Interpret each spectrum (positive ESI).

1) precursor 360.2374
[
102.0917 (int. 22) C5H12NO+
116.1083 (int. 17) C6H14NO+
123.1183 (int. 12)
129.0927 (int. 5)
146.1004 (int. 20)
159.0673 (int. 17)
176.0941 (int. 18)
216.1229 (int. 93) C10H18NO4+
217.1281 (int. 10)
360.2392 (int. 100) precursor
]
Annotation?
C18H34NO6+; most likely C18H33NO6 as [M+H]+. No structure assigned. This scan alone may not settle the call. Confidence 0.71. RT 1.8 min.
Structure candidates for C18H33NO6 [M+H]+, most likely first: 8% COC(=O)CCC(=O)OCCOCCN1C(C)(C)CC(O)CC1(C)C (in silico); 4% COC(=O)CCC(=O)OC1CC(C)(C)N(OCC(C)(C)O)C(C)(C)C1; 88% none of these

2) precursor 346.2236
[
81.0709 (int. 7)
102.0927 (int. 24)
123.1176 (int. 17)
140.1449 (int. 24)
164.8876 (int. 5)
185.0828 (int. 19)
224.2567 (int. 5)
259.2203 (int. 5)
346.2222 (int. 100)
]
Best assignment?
By mass alone: 81.0709 C6H9+. RT 1.8 min.

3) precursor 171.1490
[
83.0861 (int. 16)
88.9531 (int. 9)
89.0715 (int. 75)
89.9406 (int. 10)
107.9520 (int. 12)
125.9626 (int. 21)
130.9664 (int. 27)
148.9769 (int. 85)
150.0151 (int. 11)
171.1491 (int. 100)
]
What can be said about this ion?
Best ion formula, uncertain: C9H19N2O+. RT 1.8 min.

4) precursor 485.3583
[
81.0704 (int. 3)
84.0813 (int. 6) C5H10N+ tetrahydropyridinium (piperidine type)
102.0917 (int. 100) C5H12NO+
103.0951 (int. 6)
123.1170 (int. 9)
128.1071 (int. 7) C7H14NO+
184.1693 (int. 7) C11H22NO+
302.1958 (int. 15) C15H28NO5+
303.2000 (int. 3)
485.3582 (int. 82) precursor
]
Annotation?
Likely CC1(C)CC(OC(=O)CCC(=O)OC2CC(C)(C)N(CCO)C(C)(C)C2)CC(C)(C)N1CCO (C26H48N2O6, [M+H]+). Class: Piperidines. Confidence 0.72. RT 1.8 min.
Structure candidates for C26H48N2O6 [M+H]+, most likely first: 72% CC1(C)CC(OC(=O)CCC(=O)OC2CC(C)(C)N(CCO)C(C)(C)C2)CC(C)(C)N1CCO; 4% CCON1C(C)(C)CC(OC(=O)CCC(=O)OC2CC(C)(C)N(OCC)C(C)(C)C2)CC1(C)C; 24% none of these

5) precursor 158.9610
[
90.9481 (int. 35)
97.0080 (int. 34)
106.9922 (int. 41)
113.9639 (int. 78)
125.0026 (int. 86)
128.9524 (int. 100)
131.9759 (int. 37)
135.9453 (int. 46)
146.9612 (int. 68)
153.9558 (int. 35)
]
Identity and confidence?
Reads as inorganic or metal-containing ion. Confidence 0.80. RT 1.8 min.

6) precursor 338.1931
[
91.0633 (int. 5)
102.0928 (int. 58)
128.1003 (int. 7)
128.1072 (int. 39) C7H14NO+
129.1114 (int. 7)
153.9479 (int. 6)
155.0316 (int. 53) C5H8NaO4+
184.1714 (int. 12)
206.1547 (int. 26) C13H20NO+
338.1938 (int. 100) precursor
]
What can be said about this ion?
Best ion formula, uncertain: C16H29NNaO5+. Confidence 0.64. RT 1.8 min.
Structure candidates for C16H29NO5 [M+Na]+, most likely first: 12% COC(=O)CCC(=O)OC1CC(C)(C)N(CCO)C(C)(C)C1 (in silico); 88% none of these

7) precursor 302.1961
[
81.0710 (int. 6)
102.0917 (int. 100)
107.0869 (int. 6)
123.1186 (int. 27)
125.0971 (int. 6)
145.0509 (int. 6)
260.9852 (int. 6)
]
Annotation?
By mass alone: 125.0971 C8H13O+, 102.0917 C5H12NO+, 81.0710 C6H9+. Formula candidates: C15H28NO5+ 0.43. RT 1.9 min.

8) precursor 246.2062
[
83.0865 (int. 2)
88.0770 (int. 2)
101.0609 (int. 2)
102.0926 (int. 7) C5H12NO+
106.0866 (int. 100) C4H12NO2+
123.1179 (int. 5)
124.0870 (int. 82)
125.0915 (int. 3)
224.9312 (int. 7)
246.2061 (int. 25) precursor
]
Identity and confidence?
Best ion formula, uncertain: C13H28NO3+. This ion alone may not settle the call. Confidence 0.59. RT 1.9 min.

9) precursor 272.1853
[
81.0704 (int. 7) C6H9+
84.0813 (int. 5) C5H10N+
95.0860 (int. 1) C7H11+
115.0392 (int. 5) C5H7O3+
123.1169 (int. 24)
124.1203 (int. 3)
133.0495 (int. 2) C5H9O4+
140.1433 (int. 9) C9H18N+
141.1469 (int. 1)
272.1854 (int. 100) precursor
]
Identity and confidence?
[M+H]+ of C14H25NO4; a weak lead is COC(=O)CCC(=O)OC1CC(C)(C)NC(C)(C)C1 or something close to it. Confidence 0.51. RT 1.9 min.
Structure candidates for C14H25NO4 [M+H]+, most likely first: 28% COC(=O)CCC(=O)OC1CC(C)(C)NC(C)(C)C1; 28% CC1(C)CC(OC(=O)CCCC(=O)O)CC(C)(C)N1; 44% none of these

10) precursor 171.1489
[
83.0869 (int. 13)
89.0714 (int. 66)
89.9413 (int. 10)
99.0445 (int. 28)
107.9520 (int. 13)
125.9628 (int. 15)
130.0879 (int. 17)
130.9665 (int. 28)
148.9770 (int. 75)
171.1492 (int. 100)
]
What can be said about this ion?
Best ion formula, uncertain: C9H19N2O+. RT 1.9 min.

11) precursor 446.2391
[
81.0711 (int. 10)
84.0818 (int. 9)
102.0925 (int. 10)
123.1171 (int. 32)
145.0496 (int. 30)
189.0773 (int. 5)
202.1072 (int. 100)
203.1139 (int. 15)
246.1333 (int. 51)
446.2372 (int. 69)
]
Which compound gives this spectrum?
By mass alone: 102.0925 C5H12NO+, 84.0818 C5H10N+. RT 1.9 min.

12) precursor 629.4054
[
84.0818 (int. 12) C5H10N+
102.0917 (int. 100) C5H12NO+
123.1184 (int. 18)
128.1087 (int. 7)
184.1714 (int. 7)
202.1102 (int. 17) C12H14N2O+•
246.1341 (int. 37) C11H20NO5+
328.2151 (int. 11) C20H28N2O2+•
385.2747 (int. 6)
629.4030 (int. 88) precursor
]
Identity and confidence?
Best ion formula, uncertain: C32H57N2O10+. Confidence 0.60. RT 1.9 min.
Structure candidates for C32H56N2O10 [M+H]+, most likely first: 14% CC1(C)CC(OC(=O)CCC(=O)OCCOC(=O)CCC(=O)OC2CC(C)(C)N(CCO)C(C)(C)C2)CC(C)(C)N1CCO (in silico); 86% none of these

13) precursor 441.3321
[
84.0818 (int. 3)
102.0917 (int. 100) C5H12NO+
103.0961 (int. 4)
123.1183 (int. 10)
128.1084 (int. 3)
140.1080 (int. 3)
140.1435 (int. 18) C9H18N+
187.9293 (int. 3)
258.1748 (int. 3)
441.3324 (int. 60) precursor
]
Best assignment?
C24H45N2O5+; most likely C24H44N2O5 as [M+H]+. No structure assigned. Class: Piperidines. Confidence 0.90. RT 1.9 min.
Structure candidates for C24H44N2O5 [M+H]+, most likely first: 16% CC1(C)CC(OC(=O)CCC(=O)OC2CC(C)(C)N(CCO)C(C)(C)C2)CC(C)(C)N1 (in silico); 84% none of these

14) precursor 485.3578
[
84.0812 (int. 4) C5H10N+ tetrahydropyridinium (piperidine type)
102.0917 (int. 100) C5H12NO+
103.0951 (int. 6)
123.1171 (int. 10)
128.1069 (int. 5) C7H14NO+
184.1698 (int. 6) C11H22NO+
302.1956 (int. 13)
303.1992 (int. 3)
485.3580 (int. 74) precursor
]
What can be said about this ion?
Likely CC1(C)CC(OC(=O)CCC(=O)OC2CC(C)(C)N(CCO)C(C)(C)C2)CC(C)(C)N1CCO (C26H48N2O6, [M+H]+). Class: Piperidines. Confidence 0.72. RT 1.9 min.
Structure candidates for C26H48N2O6 [M+H]+, most likely first: 72% CC1(C)CC(OC(=O)CCC(=O)OC2CC(C)(C)N(CCO)C(C)(C)C2)CC(C)(C)N1CCO; 4% CCON1C(C)(C)CC(OC(=O)CCC(=O)OC2CC(C)(C)N(OCC)C(C)(C)C2)CC1(C)C; 24% none of these

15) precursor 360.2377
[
84.0823 (int. 4)
99.0445 (int. 7) C5H7O2+
102.0917 (int. 64) C5H12NO+
103.0964 (int. 5)
123.1170 (int. 16)
146.1175 (int. 26) C7H16NO2+
159.0652 (int. 24) C7H11O4+
220.1176 (int. 7)
260.1490 (int. 20) C12H22NO5+
360.2379 (int. 100) precursor
]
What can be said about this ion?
C18H34NO6+; most likely C18H33NO6 as [M+H]+. No structure assigned. Class: Fatty Acyls. This scan alone may not settle the call. Confidence 0.92. RT 1.9 min.
Structure candidates for C18H33NO6 [M+H]+, most likely first: 11% COC(=O)CCC(=O)OCCOCCN1C(C)(C)CC(O)CC1(C)C (in silico); 6% COC(=O)CCC(=O)OC1CC(C)(C)N(OCC(C)(C)O)C(C)(C)C1; 83% none of these

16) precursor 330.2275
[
85.0662 (int. 5)
102.0916 (int. 12) C5H12NO+
123.1170 (int. 12)
130.1228 (int. 19) C7H16NO+
149.0596 (int. 11) C9H9O2+
173.0810 (int. 17) C8H13O4+
190.1073 (int. 18) C8H16NO4+
230.1386 (int. 76) C11H20NO4+
231.1457 (int. 10)
330.2274 (int. 100) precursor
]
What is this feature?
C17H32NO5+; most likely C17H31NO5 as [M+H]+. No structure assigned. Confidence 0.81. RT 1.9 min.
Structure candidates for C17H31NO5 [M+H]+, most likely first: 15% CCOC(=O)CCC(=O)OCCN1C(C)(C)CC(O)CC1(C)C (in silico); 9% CCOC(=O)CCC(=O)OC(C)N1C(C)(C)CC(O)CC1(C)C; 76% none of these

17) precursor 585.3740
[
84.0813 (int. 12) C5H10N+
102.0917 (int. 100) C5H12NO+
103.0950 (int. 5)
123.1169 (int. 16)
128.1071 (int. 5) C7H14NO+
145.0495 (int. 5) C6H9O4+
202.1073 (int. 34) C9H16NO4+
284.1853 (int. 15) C15H26NO4+
385.2693 (int. 9) C20H37N2O5+
585.3743 (int. 73) precursor
]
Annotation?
Best ion formula, uncertain: C30H53N2O9+. Confidence 0.69. RT 1.9 min.
Structure candidates for C30H52N2O9 [M+H]+, most likely first: 10% CC1(C)CC(OC(=O)CCC(=O)OC2CC(C)(C)N(CCOC(=O)CCC(=O)O)C(C)(C)C2)CC(C)(C)N1CCO (in silico); 90% none of these

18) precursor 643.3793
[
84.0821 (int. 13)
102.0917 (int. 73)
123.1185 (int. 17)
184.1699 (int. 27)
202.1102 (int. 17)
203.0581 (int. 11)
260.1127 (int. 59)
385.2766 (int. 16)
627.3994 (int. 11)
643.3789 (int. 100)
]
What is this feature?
By mass alone: 102.0917 C5H12NO+. RT 1.9 min.

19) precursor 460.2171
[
81.0704 (int. 13) C6H9+
84.0813 (int. 11) C5H10N+
123.1185 (int. 41)
145.0497 (int. 18) C6H9O4+
202.1072 (int. 100) C9H16NO4+
203.0548 (int. 17) C8H11O6+
203.1107 (int. 10)
260.1127 (int. 91) C11H18NO6+
261.1161 (int. 11)
460.2171 (int. 67) precursor
]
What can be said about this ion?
Best ion formula, uncertain: C21H34NO10+. Confidence 0.58. RT 2.0 min.
Structure candidates for C21H33NO10 [M+H]+, most likely first: 11% CC1(C)CC(OC(=O)CCC(=O)O)CC(C)(C)N1CCOC(=O)CCC(=O)OCC(=O)O (in silico); 89% none of these

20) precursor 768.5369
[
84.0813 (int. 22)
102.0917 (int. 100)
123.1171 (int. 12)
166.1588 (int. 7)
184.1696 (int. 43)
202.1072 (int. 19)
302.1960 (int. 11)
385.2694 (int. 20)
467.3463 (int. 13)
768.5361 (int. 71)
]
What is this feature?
By mass alone: 102.0917 C5H12NO+, 84.0813 C5H10N+. Often a marker: 84.0813 (lysine or pipecolate immonium); isomers are possible. RT 2.0 min.

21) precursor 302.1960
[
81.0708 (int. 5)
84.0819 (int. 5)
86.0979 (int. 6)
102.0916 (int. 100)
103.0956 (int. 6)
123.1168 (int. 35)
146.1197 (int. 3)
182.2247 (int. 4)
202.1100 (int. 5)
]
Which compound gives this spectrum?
Formula candidates: C15H28NO5+ 0.75. The first would be C15H27NO5 as [M+H]+. If C15H28NO5+: main product ions: 102.0916 C5H12NO+, 84.0819 C5H10N+, 81.0708 C6H9+. RT 2.0 min.

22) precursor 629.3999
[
84.0813 (int. 15) C5H10N+
102.0917 (int. 100) C5H12NO+
123.1170 (int. 18)
128.1069 (int. 7) C7H14NO+
184.1697 (int. 6) C11H22NO+
202.1073 (int. 13) C9H16NO4+
246.1334 (int. 36) C11H20NO5+
328.2116 (int. 10) C17H30NO5+
385.2692 (int. 10) C20H37N2O5+
629.4005 (int. 69) precursor
]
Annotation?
Best ion formula, uncertain: C32H57N2O10+. Confidence 0.60. RT 2.0 min.
Structure candidates for C32H56N2O10 [M+H]+, most likely first: 14% CC1(C)CC(OC(=O)CCC(=O)OCCOC(=O)CCC(=O)OC2CC(C)(C)N(CCO)C(C)(C)C2)CC(C)(C)N1CCO (in silico); 86% none of these

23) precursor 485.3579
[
84.0814 (int. 5) C5H10N+ tetrahydropyridinium (piperidine type)
102.0917 (int. 100) C5H12NO+
103.0951 (int. 6)
123.1170 (int. 9)
128.1071 (int. 5) C7H14NO+
184.1704 (int. 6) C11H22NO+
302.1961 (int. 14) C15H28NO5+
303.2040 (int. 2)
485.3581 (int. 78) precursor
]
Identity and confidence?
Likely CC1(C)CC(OC(=O)CCC(=O)OC2CC(C)(C)N(CCO)C(C)(C)C2)CC(C)(C)N1CCO (C26H48N2O6, [M+H]+). Class: Piperidines. Confidence 0.72. RT 2.0 min.
Structure candidates for C26H48N2O6 [M+H]+, most likely first: 72% CC1(C)CC(OC(=O)CCC(=O)OC2CC(C)(C)N(CCO)C(C)(C)C2)CC(C)(C)N1CCO; 4% CCON1C(C)(C)CC(OC(=O)CCC(=O)OC2CC(C)(C)N(OCC)C(C)(C)C2)CC1(C)C; 24% none of these

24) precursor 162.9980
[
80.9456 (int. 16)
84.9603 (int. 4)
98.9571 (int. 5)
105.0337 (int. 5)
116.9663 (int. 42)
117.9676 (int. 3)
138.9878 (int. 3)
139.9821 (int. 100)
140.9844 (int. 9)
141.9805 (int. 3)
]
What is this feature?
Reads as inorganic or metal-containing ion. Confidence 0.80. RT 2.0 min.

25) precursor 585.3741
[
81.0712 (int. 6) C6H9+
84.0813 (int. 15) C5H10N+
102.0917 (int. 100) C5H12NO+
103.0962 (int. 5)
123.1169 (int. 21)
166.1613 (int. 5)
202.1072 (int. 37) C9H16NO4+
284.1855 (int. 20) C15H26NO4+
385.2686 (int. 10)
585.3743 (int. 99) precursor
]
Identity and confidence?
Best ion formula, uncertain: C30H53N2O9+. Confidence 0.69. RT 2.0 min.
Structure candidates for C30H52N2O9 [M+H]+, most likely first: 10% CC1(C)CC(OC(=O)CCC(=O)OC2CC(C)(C)N(CCOC(=O)CCC(=O)O)C(C)(C)C2)CC(C)(C)N1CCO (in silico); 90% none of these

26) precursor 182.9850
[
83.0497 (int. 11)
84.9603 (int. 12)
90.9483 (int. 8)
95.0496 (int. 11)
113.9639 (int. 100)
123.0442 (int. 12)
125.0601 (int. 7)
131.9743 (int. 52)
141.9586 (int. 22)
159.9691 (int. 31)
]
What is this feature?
Reads as iron adduct ion (FeC5H7N2O2+). This scan alone may not settle the call. Confidence 0.92. RT 2.0 min.

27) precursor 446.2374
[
81.0705 (int. 5) C6H9+
84.0814 (int. 6) C5H10N+
102.0918 (int. 100) C5H12NO+
103.0950 (int. 6)
123.1170 (int. 21)
128.1086 (int. 4)
140.0701 (int. 3)
145.0495 (int. 8) C6H9O4+
246.1377 (int. 11)
446.2379 (int. 47) precursor
]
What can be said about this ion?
Best ion formula, uncertain: C21H36NO9+. Confidence 0.52. RT 2.1 min.
Structure candidates for C21H35NO9 [M+H]+, most likely first: 21% CC1(C)CC(OC(=O)CCC(=O)OCCOC(=O)CCC(=O)O)CC(C)(C)N1CCO (in silico); 79% none of these

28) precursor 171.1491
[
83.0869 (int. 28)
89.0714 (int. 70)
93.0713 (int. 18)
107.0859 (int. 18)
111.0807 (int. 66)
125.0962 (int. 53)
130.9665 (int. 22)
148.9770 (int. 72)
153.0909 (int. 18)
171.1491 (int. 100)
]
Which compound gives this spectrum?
Best ion formula, uncertain: C9H19N2O+. RT 2.1 min.

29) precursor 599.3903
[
84.0813 (int. 25) C5H10N+
123.1169 (int. 22)
159.0651 (int. 21) C7H11O4+
184.1695 (int. 62) C11H22NO+
202.1072 (int. 14) C9H16NO4+
216.1229 (int. 100) C10H18NO4+
217.1264 (int. 11)
298.2010 (int. 30) C16H28NO4+
302.1960 (int. 10) C15H28NO5+
599.3904 (int. 94) precursor
]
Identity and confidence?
Best ion formula, uncertain: C31H55N2O9+. Confidence 0.67. RT 2.1 min.

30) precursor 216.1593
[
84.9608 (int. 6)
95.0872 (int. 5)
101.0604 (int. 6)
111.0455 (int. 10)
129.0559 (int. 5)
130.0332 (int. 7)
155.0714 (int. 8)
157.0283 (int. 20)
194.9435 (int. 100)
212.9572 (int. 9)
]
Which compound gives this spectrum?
Composition C11H22NO3+; not identified further. This scan alone may not settle the call. Much of the strong signal is not assigned to this ion. RT 2.1 min.

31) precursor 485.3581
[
84.0822 (int. 6)
102.0917 (int. 100) C5H12NO+
103.0961 (int. 5)
123.1174 (int. 8)
128.1085 (int. 6)
184.1695 (int. 10) C11H22NO+
302.1959 (int. 12) C15H28NO5+
303.2029 (int. 2)
485.3585 (int. 78) precursor
]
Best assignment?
Likely CC1(C)CC(OC(=O)CCC(=O)OC2CC(C)(C)N(CCO)C(C)(C)C2)CC(C)(C)N1CCO (C26H48N2O6, [M+H]+). Confidence 0.72. RT 2.1 min.
Structure candidates for C26H48N2O6 [M+H]+, most likely first: 72% CC1(C)CC(OC(=O)CCC(=O)OC2CC(C)(C)N(CCO)C(C)(C)C2)CC(C)(C)N1CCO; 4% CCON1C(C)(C)CC(OC(=O)CCC(=O)OC2CC(C)(C)N(OCC)C(C)(C)C2)CC1(C)C; 24% none of these

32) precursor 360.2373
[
84.0820 (int. 5) C5H10N+
99.0452 (int. 5) C5H7O2+
102.0917 (int. 63) C5H12NO+
123.1183 (int. 20)
144.1028 (int. 5) C7H14NO2+
146.1175 (int. 48) C7H16NO2+
159.0672 (int. 22)
163.0769 (int. 7) C10H11O2+
250.9412 (int. 5)
360.2376 (int. 100) precursor
]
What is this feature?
C18H34NO6+; most likely C18H33NO6 as [M+H]+. No structure assigned. This scan alone may not settle the call. Confidence 0.71. RT 2.1 min.
Structure candidates for C18H33NO6 [M+H]+, most likely first: 8% COC(=O)CCC(=O)OCCOCCN1C(C)(C)CC(O)CC1(C)C (in silico); 4% COC(=O)CCC(=O)OC1CC(C)(C)N(OCC(C)(C)O)C(C)(C)C1; 88% none of these

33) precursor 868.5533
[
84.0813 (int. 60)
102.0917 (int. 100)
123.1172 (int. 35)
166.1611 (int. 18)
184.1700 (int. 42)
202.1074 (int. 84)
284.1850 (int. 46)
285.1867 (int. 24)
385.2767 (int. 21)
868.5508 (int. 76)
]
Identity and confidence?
By mass alone: 102.0917 C5H12NO+, 84.0813 C5H10N+. Often a marker: 84.0813 (lysine or pipecolate immonium); isomers are possible. RT 2.1 min.

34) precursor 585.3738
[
84.0813 (int. 18) C5H10N+
102.0917 (int. 99) C5H12NO+
103.0959 (int. 4)
123.1173 (int. 20)
145.0517 (int. 9)
184.1712 (int. 5) C11H22NO+
202.1074 (int. 40) C9H16NO4+
284.1852 (int. 21) C15H26NO4+
385.2685 (int. 14)
585.3743 (int. 100) precursor
]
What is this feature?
Best ion formula, uncertain: C30H53N2O9+. Confidence 0.69. RT 2.1 min.
Structure candidates for C30H52N2O9 [M+H]+, most likely first: 10% CC1(C)CC(OC(=O)CCC(=O)OC2CC(C)(C)N(CCOC(=O)CCC(=O)O)C(C)(C)C2)CC(C)(C)N1CCO (in silico); 90% none of these

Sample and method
Listed for the study as a whole: Homo sapiens, environmental samples
Acquired on: Orbitrap (Q-Exactive)
Preparation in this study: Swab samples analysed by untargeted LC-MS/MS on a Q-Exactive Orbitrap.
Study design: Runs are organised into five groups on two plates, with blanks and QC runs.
Material: swab
